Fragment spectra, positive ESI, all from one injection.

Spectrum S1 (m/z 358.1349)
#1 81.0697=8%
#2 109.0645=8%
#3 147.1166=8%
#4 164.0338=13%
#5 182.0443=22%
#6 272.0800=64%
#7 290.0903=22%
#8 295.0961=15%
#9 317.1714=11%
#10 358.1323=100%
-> Small ions: 147.1166 C11H15+, 109.0645 C7H9O+, 81.0697 C6H9+. Observed at 4.1 min.

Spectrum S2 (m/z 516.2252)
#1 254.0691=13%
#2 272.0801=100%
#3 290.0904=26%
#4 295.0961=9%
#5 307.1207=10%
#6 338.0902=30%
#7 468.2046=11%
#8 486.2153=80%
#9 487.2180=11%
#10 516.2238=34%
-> Mass differences fit CH2O to 486.2153. Ranked ion formulas (unconfirmed): C24H38NO9S+ (88% of fragment height). Assuming C24H38NO9S+: assigned ions: 486.2153 C23H36NO8S+, 468.2046 C23H34NO7S+, 338.0902 C12H20NO8S+, 307.1207 C13H23O6S+, 290.0904 C8H20NO8S+, 272.0801 C8H18NO7S+, 254.0691 C8H16NO6S+. Observed at 4.1 min.

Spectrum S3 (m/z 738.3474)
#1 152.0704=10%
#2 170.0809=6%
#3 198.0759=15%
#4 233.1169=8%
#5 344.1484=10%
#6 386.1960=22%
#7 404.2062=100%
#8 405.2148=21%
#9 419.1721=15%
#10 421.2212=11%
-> Small ions: 170.0809 C8H12NO3+, 152.0704 C8H10NO2+. Observed at 4.0 min.

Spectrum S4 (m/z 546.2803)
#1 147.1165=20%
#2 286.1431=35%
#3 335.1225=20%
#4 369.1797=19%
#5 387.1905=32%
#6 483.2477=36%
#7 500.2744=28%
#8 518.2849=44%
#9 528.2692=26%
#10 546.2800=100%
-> Mass differences fit H2O to 528.2692, CO to 518.2849, CH2O2 to 500.2744. Ranked ion formulas (unconfirmed): C28H40N3O8+ (91% of fragment height). If right, neutral C28H39N3O8, [M+H]+. Assuming C28H40N3O8+: main product ions: 528.2692 C28H38N3O7+, 518.2849 C27H40N3O7+, 500.2744 C27H38N3O6+, 483.2477 C27H35N2O6+, 387.1905 C21H27N2O5+, 369.1797 C21H25N2O4+, 335.1225 C16H19N2O6+, 286.1431 C17H20NO3+, 147.1165 C11H15+. Observed at 4.3 min.

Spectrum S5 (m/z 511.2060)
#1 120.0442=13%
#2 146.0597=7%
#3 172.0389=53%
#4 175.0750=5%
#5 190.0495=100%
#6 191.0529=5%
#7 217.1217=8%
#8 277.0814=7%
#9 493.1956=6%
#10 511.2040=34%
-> Ranked ion formulas (unconfirmed): C27H31N2O8+ (90% of fragment height). Assuming C27H31N2O8+: fragments: 493.1956 C27H29N2O7+, 277.0814 C13H13N2O5+, 217.1217 C14H17O2+, 190.0495 C10H8NO3+, 175.0750 C11H11O2+, 172.0389 C10H6NO2+, 146.0597 C9H8NO+, 120.0442 C7H6NO+. Observed at 4.1 min.

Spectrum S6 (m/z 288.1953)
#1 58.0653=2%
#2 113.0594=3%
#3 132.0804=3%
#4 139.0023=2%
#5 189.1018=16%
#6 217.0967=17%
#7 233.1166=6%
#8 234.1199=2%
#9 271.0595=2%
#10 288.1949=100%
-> Small ions: 132.0804 C9H10N+, 113.0594 C6H9O2+, 58.0653 C3H8N+. Observed at 4.3 min.

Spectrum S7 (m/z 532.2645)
#1 147.1165=26% <C11H15+>
#2 275.1021=24% <C14H15N2O4+>
#3 286.1432=47% <C17H20NO3+>
#4 321.1071=30% <C15H17N2O6+>
#5 387.1907=31% <C21H27N2O5+ (loss of C6H11NO3)>
#6 469.2322=50% <C26H33N2O6+ (loss of CH5NO2)>
#7 486.2591=39% <C26H36N3O6+ (loss of CH2O2)>
#8 504.2696=51% <C26H38N3O7+ (loss of CO)>
#9 514.2537=26% <C27H36N3O7+ (loss of H2O)>
#10 532.2642=100% <precursor>
-> Ion C27H38N3O8+, likely [M+H]+ of C27H37N3O8; structure open. Observed at 4.0 min.

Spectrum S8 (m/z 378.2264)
#1 95.0490=6% <C6H7O+>
#2 107.0853=7% <C8H11+>
#3 133.1009=5%
#4 167.0336=9% <C8H7O4+>
#5 169.0492=6% <C8H9O4+>
#6 221.0805=6% <C12H13O4+ (loss of C9H19NO)>
#7 237.1113=5% <C13H17O4+ (loss of C8H15NO)>
#8 315.1585=16% <C19H23O4+ (loss of C2H9NO)>
#9 333.1689=100% <C19H25O5+ (loss of C2H7N)>
#10 334.1722=13%
-> Ion C21H32NO5+, likely [M+NH4]+ of C21H28O5; structure open. Observed at 4.1 min.

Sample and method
Organism: Alternaria
Instrument: Q Exactive
Sample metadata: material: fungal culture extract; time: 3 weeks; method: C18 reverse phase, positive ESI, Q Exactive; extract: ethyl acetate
Dataset: Chemical and Genetic Fungal Diversity
